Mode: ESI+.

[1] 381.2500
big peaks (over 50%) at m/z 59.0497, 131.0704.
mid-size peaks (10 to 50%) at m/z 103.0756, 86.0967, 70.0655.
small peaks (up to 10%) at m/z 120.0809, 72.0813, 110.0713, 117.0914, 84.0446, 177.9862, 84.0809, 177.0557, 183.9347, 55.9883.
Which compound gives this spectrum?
Tentative formulas, best first: C19H33N4O4+ 0.65. The first would be C19H32N4O4 as [M+H]+. Assuming C19H33N4O4+: fragments: 131.0704 C6H11O3+, 120.0809 C8H10N+, 117.0914 C6H13O2+, 110.0713 C5H8N3+, 103.0756 C5H11O2+, 86.0967 C5H12N+, 84.0446 C4H6NO+, 72.0813 C4H10N+, 70.0655 C4H8N+, 59.0497 C3H7O+. Elutes at 234 s.

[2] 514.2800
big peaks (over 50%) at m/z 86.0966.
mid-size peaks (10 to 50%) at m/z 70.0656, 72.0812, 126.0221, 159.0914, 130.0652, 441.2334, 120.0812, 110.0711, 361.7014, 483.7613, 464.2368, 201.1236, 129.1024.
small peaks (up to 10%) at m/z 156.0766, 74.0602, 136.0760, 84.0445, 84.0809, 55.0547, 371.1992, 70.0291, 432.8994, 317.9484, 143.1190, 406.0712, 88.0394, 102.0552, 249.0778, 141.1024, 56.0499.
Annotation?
Fragments with one fitting formula: 159.0914 C10H11N2+, 156.0766 C6H10N3O2+, 136.0760 C8H10NO+, 130.0652 C9H8N+, 120.0812 C8H10N+, 110.0711 C5H8N3+, 86.0966 C5H12N+, 84.0809 C5H10N+, 84.0445 C4H6NO+, 74.0602 C3H8NO+, 72.0812 C4H10N+, 70.0656 C4H8N+, 55.0547 C4H7+. Elutes at 235 s.

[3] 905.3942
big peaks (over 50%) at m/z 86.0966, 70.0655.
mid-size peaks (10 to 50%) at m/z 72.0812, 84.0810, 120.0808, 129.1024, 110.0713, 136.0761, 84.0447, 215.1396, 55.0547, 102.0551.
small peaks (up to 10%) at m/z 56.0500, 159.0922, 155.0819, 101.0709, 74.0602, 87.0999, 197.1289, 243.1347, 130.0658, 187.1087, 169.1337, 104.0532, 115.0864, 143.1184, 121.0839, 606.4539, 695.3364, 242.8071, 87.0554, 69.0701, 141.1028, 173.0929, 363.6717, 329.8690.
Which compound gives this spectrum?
Fragments with one fitting formula: 136.0761 C8H10NO+, 120.0808 C8H10N+, 110.0713 C5H8N3+, 102.0551 C4H8NO2+, 86.0966 C5H12N+, 84.0810 C5H10N+, 84.0447 C4H6NO+, 72.0812 C4H10N+, 70.0655 C4H8N+, 56.0500 C3H6N+, 55.0547 C4H7+. Elutes at 237 s.

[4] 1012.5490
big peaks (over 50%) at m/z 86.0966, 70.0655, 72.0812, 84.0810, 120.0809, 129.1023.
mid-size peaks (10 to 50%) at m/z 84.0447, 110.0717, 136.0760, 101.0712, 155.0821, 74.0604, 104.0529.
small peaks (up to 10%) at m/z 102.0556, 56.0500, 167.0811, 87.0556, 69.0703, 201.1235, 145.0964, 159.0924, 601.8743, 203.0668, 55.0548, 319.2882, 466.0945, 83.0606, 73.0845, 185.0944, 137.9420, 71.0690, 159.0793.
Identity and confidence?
Ion C51H75N9NaO11+, likely [M+Na]+ of C51H75N9O11; structure open. Class: Polypeptides. Another ion of the same compound would help confirm this. Confidence 0.86. Elutes at 237 s.
Peak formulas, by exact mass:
  m/z 203.0668 C7H11N2O5+
  m/z 201.1235 C9H17N2O3+
  m/z 185.0944 C11H14NaO+
  m/z 167.0811 C8H11N2O2+
  m/z 159.0924 C10H11N2+
  m/z 155.0821 C7H11N2O2+
  m/z 136.0760 C8H10NO+
  m/z 120.0809 C8H10N+
  m/z 110.0717 C5H8N3+
  m/z 102.0556 C4H8NO2+
  m/z 101.0712 C4H9N2O+
  m/z 87.0556 C3H7N2O+
  m/z 86.0966 C5H12N+
  m/z 84.0810 C5H10N+
  m/z 84.0447 C4H6NO+
  m/z 83.0606 C4H7N2+
  m/z 74.0604 C3H8NO+
  m/z 72.0812 C4H10N+
  m/z 70.0655 C4H8N+
  m/z 69.0703 C5H9+
  m/z 56.0500 C3H6N+
  m/z 55.0548 C4H7+

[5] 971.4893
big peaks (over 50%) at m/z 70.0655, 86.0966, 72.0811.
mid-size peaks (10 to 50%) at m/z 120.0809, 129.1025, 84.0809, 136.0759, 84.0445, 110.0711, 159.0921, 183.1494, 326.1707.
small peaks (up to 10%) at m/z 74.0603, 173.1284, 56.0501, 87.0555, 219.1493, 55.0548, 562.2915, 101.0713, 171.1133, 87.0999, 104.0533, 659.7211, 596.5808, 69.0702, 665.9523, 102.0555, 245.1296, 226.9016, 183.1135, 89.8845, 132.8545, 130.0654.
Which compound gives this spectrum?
Ion C50H67N8O12+, likely [M+H]+ of C50H66N8O12; structure open. Confidence 0.78. Elutes at 236 s.
Peak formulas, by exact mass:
  m/z 326.1707 C15H24N3O5+
  m/z 219.1493 C13H19N2O+
  m/z 183.1494 C10H19N2O+
  m/z 173.1284 C8H17N2O2+
  m/z 171.1133 C8H15N2O2+
  m/z 159.0921 C10H11N2+
  m/z 136.0759 C8H10NO+
  m/z 120.0809 C8H10N+
  m/z 110.0711 C5H8N3+
  m/z 101.0713 C4H9N2O+
  m/z 87.0555 C3H7N2O+
  m/z 86.0966 C5H12N+
  m/z 84.0809 C5H10N+
  m/z 84.0445 C4H6NO+
  m/z 74.0603 C3H8NO+
  m/z 72.0811 C4H10N+
  m/z 70.0655 C4H8N+
  m/z 56.0501 C3H6N+
  m/z 55.0548 C4H7+

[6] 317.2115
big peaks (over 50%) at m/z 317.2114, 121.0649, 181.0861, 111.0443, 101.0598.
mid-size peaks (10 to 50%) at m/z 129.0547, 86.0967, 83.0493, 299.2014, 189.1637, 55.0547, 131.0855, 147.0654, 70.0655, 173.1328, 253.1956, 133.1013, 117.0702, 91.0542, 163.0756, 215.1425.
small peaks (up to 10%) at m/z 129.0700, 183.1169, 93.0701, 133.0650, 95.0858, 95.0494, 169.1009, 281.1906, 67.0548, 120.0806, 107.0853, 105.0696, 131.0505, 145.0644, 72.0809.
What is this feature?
Neutral losses: H2O to 299.2014, 2 H2O to 281.1906, CH2O2 + H2O to 253.1956. Fragments with one fitting formula: 173.1328 C13H17+, 169.1009 C13H13+, 133.1013 C10H13+, 131.0855 C10H11+, 129.0700 C10H9+, 129.0547 C6H9O3+, 121.0649 C8H9O+, 117.0702 C9H9+, 111.0443 C6H7O2+, 107.0853 C8H11+, 105.0696 C8H9+, 101.0598 C5H9O2+, 95.0858 C7H11+, 95.0494 C6H7O+, 93.0701 C7H9+, 91.0542 C7H7+, 86.0967 C5H12N+, 83.0493 C5H7O+, 72.0809 C4H10N+, 70.0655 C4H8N+, 67.0548 C5H7+, 55.0547 C4H7+. Elutes at 234 s.

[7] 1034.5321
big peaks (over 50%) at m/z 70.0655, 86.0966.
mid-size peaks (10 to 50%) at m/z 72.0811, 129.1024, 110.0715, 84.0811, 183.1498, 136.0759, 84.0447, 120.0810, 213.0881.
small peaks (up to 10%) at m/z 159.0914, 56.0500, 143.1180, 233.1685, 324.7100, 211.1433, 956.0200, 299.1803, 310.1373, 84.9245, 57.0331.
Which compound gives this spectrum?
Fragments with one fitting formula: 159.0914 C10H11N2+, 143.1180 C7H15N2O+, 136.0759 C8H10NO+, 120.0810 C8H10N+, 110.0715 C5H8N3+, 86.0966 C5H12N+, 84.0811 C5H10N+, 84.0447 C4H6NO+, 72.0811 C4H10N+, 70.0655 C4H8N+, 56.0500 C3H6N+. Elutes at 235 s.

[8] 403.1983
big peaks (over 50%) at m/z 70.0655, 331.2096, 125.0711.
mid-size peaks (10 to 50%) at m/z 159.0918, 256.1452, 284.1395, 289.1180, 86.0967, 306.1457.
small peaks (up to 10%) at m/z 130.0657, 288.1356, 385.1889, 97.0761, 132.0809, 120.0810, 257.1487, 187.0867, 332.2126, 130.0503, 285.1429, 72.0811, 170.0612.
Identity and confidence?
[M+H]+ of C20H26N4O5; a weak lead is CC(O)C(NC(=O)C(Cc1c[nH]c2ccccc12)NC(=O)C1CCCN1)C(=O)O or something close to it. Confidence 0.53. Elutes at 236 s.
Candidates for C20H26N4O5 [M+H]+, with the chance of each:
  CC(O)C(NC(=O)C(Cc1c[nH]c2ccccc12)NC(=O)C1CCCN1)C(=O)O: 43%
  something else: 57%
Peak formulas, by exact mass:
  m/z 385.1889 C20H25N4O4+ loss of H2O
  m/z 306.1457 C15H20N3O4+ loss of C5H7NO
  m/z 289.1180 C15H17N2O4+
  m/z 288.1356 C15H18N3O3+
  m/z 284.1395 C16H18N3O2+
  m/z 256.1452 C15H18N3O+
  m/z 159.0918 C10H11N2+
  m/z 132.0809 C9H10N+
  m/z 130.0657 C9H8N+
  m/z 125.0711 C6H9N2O+
  m/z 97.0761 C5H9N2+
  m/z 86.0967 C5H12N+
  m/z 70.0655 C4H8N+

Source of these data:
Source: Mus musculus
MS platform: Q Exactive
Study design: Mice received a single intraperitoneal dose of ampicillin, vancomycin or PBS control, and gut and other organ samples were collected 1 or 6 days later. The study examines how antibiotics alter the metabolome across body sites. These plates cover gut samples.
Extract: methanol-water (1:1)
Method: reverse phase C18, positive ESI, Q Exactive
Dataset: ABX 3D Mouse Plates 1-16
Keywords: 3DMouse
